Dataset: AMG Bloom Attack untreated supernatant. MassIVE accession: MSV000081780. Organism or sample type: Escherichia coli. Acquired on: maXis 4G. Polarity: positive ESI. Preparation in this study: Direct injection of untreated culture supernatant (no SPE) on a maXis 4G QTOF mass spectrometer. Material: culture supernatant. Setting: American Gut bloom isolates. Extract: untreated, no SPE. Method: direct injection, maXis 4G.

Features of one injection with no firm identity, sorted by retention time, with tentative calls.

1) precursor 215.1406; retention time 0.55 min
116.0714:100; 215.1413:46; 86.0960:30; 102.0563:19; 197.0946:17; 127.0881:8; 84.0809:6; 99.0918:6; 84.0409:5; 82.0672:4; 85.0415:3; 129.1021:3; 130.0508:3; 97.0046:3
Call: Ion C10H19N2O3+, likely [M+H]+ of C10H18N2O3; structure open. Class: Carboxylic acids and derivatives.
Assigned peaks: 215.1413 C10H19N2O3+ precursor; 127.0881 C6H11N2O+ loss of C4H8O2; 116.0714 C5H10NO2+ loss of C5H9NO; 102.0563 C4H8NO2+; 99.0918 C5H11N2+; 86.0960 C5H12N+; 84.0809 C5H10N+

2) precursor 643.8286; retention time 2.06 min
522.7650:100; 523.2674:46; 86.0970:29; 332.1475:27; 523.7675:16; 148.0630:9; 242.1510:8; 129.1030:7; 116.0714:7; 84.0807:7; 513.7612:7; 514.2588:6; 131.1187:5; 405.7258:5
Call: Small ions: 129.1030 C6H13N2O+, 116.0714 C5H10NO2+, 86.0970 C5H12N+, 84.0807 C5H10N+. Often a marker: 86.0970 (leucine or isoleucine immonium); isomers are possible.

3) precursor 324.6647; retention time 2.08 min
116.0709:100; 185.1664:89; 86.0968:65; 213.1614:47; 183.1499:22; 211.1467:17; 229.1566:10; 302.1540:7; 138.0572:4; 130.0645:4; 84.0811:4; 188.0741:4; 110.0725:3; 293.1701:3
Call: Small ions: 116.0709 C5H10NO2+, 86.0968 C5H12N+. Often a marker: 86.0968 (leucine or isoleucine immonium); isomers are possible.

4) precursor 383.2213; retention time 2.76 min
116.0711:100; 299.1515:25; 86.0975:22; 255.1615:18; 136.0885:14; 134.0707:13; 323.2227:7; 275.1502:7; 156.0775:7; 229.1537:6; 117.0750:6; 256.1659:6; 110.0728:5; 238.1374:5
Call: Small ions: 116.0711 C5H10NO2+, 86.0975 C5H12N+. Often a marker: 86.0975 (leucine or isoleucine immonium); isomers are possible.

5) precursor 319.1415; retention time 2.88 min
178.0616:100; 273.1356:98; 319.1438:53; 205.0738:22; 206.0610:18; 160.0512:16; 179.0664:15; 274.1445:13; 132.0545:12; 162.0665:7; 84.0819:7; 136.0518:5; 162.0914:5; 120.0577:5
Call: Ranked ion formulas (unconfirmed): C15H19N4O4+ (score 0.63, explains 86%). Top candidate: [M+H]+ of C15H18N4O4. Assuming C15H19N4O4+: assigned ions: 273.1356 C14H17N4O2+, 206.0610 C14H8NO+, 205.0738 C9H9N4O2+, 178.0616 C8H8N3O2+, 162.0914 C10H12NO+, 162.0665 C8H8N3O+, 160.0512 C8H6N3O+, 136.0518 C6H6N3O+, 84.0819 C5H10N+. Mass differences fit CH2O2 to 273.1356.

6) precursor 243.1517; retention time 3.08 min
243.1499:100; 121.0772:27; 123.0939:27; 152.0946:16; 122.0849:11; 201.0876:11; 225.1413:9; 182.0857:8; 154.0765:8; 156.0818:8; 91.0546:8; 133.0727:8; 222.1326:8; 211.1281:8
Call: Mass differences fit H2O to 225.1413. Small ions: 156.0818 C11H10N+.

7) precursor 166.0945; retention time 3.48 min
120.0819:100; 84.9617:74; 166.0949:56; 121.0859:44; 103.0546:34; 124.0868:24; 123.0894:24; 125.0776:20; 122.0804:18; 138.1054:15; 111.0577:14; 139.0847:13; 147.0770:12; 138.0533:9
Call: Mass differences fit HCN to 139.0847, HNCO to 123.0894. Small ions: 124.0868 C6H10N3+.

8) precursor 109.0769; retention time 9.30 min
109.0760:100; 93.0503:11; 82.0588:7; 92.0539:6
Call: Tentative composition C6H9N2+. A better scan would help confirm this.

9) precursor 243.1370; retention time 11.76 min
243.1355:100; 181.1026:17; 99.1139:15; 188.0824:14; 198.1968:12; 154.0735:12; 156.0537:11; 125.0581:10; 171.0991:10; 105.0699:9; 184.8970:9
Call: Tentative composition C14H20NaO2+.
